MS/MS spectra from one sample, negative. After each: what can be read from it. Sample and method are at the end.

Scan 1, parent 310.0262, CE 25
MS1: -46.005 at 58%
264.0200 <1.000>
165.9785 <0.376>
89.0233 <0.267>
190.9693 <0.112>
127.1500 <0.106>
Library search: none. No confident formula. Neutral losses: CH2O2 to 264.0200. RT 1.1 min.

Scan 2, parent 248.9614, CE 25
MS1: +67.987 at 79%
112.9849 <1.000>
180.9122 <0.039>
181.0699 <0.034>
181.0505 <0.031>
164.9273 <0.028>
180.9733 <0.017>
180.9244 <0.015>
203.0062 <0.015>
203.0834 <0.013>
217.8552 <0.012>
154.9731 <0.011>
Reads as inorganic or metal-containing ion. A better scan would help confirm this. (p = 0.78). RT 1.1 min.

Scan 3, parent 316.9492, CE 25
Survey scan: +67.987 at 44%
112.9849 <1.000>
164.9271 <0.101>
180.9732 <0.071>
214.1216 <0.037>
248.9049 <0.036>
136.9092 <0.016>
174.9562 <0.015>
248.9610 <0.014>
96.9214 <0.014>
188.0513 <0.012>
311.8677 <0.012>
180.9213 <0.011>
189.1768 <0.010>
Reads as inorganic or metal-containing ion. (p = 0.80). RT 1.1 min.

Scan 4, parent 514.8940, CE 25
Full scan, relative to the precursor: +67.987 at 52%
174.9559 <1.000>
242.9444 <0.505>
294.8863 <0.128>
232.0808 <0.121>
Reads as inorganic or metal-containing ion. (p = 0.65). RT 1.1 min.

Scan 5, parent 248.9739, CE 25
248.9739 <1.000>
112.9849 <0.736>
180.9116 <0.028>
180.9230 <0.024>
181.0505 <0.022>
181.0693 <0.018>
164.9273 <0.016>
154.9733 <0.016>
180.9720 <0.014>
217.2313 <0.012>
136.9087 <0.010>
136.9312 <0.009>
Reads as inorganic or metal-containing ion. (p = 0.80) The spectrum may be mixed. RT 1.1 min.

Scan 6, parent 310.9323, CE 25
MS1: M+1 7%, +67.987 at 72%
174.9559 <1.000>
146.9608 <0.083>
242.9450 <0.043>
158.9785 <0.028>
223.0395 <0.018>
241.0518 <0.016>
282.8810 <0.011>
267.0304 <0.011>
Reads as inorganic or metal-containing ion. (p = 0.80). RT 1.1 min.

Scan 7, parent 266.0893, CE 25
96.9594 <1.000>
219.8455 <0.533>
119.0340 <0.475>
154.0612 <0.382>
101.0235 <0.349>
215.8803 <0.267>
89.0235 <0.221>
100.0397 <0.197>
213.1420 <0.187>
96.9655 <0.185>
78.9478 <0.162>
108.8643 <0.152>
Best ion formula, uncertain: C9H16NO8-. The spectrum may be mixed. RT 1.1 min.

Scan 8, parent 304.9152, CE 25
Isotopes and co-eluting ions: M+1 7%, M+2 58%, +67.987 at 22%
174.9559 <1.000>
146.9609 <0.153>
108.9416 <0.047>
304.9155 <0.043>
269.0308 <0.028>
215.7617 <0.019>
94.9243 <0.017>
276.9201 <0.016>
Reads as inorganic or metal-containing ion. (p = 0.80). RT 1.1 min.

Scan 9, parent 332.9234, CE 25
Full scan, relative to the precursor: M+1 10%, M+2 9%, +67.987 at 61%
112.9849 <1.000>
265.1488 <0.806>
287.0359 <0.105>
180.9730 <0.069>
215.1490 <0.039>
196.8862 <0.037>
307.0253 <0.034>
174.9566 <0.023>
Reads as inorganic or metal-containing ion. A better scan would help confirm this. (p = 0.78). RT 1.1 min.

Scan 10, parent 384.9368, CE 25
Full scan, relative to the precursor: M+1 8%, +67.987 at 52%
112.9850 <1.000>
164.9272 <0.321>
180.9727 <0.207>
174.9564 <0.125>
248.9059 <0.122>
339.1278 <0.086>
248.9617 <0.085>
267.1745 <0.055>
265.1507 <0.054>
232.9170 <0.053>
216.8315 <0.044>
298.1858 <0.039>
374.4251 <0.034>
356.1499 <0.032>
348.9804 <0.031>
Reads as inorganic or metal-containing ion. (p = 0.80). RT 1.1 min.

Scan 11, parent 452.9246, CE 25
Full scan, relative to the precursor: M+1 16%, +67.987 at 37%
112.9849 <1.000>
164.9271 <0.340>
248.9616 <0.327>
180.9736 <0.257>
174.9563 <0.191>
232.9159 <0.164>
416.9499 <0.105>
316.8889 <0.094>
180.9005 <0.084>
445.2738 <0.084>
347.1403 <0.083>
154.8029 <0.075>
Reads as inorganic or metal-containing ion. (p = 0.80). RT 1.1 min.

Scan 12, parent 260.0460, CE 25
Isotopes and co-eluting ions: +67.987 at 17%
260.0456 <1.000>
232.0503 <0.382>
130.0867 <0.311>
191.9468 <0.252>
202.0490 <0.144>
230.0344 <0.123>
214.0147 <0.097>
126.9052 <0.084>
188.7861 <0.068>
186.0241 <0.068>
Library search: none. No confident formula. Neutral losses: CO to 232.0503, CH2O to 230.0344. RT 1.1 min.

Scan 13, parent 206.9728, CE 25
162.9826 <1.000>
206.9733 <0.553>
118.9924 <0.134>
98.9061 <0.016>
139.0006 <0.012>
Reads as inorganic or metal-containing ion. (p = 0.80). RT 1.1 min.

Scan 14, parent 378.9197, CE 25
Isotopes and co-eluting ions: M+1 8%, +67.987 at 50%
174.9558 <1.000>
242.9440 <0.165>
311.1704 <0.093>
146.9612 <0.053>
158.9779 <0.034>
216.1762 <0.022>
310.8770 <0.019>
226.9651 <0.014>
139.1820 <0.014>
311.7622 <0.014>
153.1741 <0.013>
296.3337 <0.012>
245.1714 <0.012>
Reads as inorganic or metal-containing ion. (p = 0.80). RT 1.2 min.

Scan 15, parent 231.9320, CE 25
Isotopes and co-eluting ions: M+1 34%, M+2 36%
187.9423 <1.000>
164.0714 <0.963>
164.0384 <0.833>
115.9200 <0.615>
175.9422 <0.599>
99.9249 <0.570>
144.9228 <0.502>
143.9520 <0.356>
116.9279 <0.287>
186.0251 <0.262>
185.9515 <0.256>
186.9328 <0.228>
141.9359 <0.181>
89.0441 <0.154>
Reads as inorganic or metal-containing ion. (p = 0.80). RT 1.2 min.

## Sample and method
Organism or sample type: Homo sapiens
Acquired on: ABI Sciex 6600 TripleTOF
Study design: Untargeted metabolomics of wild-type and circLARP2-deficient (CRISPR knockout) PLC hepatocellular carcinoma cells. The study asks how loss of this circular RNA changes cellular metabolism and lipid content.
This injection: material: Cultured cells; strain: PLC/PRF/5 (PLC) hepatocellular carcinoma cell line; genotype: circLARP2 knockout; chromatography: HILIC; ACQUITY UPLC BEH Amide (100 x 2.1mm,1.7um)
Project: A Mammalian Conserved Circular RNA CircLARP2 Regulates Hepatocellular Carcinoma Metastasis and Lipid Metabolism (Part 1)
